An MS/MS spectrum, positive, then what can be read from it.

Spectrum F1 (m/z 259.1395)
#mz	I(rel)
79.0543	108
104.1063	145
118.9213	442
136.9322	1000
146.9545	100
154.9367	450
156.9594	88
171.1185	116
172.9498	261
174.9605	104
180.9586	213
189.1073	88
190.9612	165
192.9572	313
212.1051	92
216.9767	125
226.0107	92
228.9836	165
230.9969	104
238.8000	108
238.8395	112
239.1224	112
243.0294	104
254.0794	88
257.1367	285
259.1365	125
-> Small ions: 104.1063 C5H14NO+. No confident formula. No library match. It comes off at 7.8 min.

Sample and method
Sample origin: Mus musculus
Acquired on: maXis
Material: feces
Time: 6 months
Extract: ethanol-water (9:1)
Health: obese only
Antibiotics: none
Treatment: high-fat diet
Genotype: wild type
Strain: C57Bl/6
Method: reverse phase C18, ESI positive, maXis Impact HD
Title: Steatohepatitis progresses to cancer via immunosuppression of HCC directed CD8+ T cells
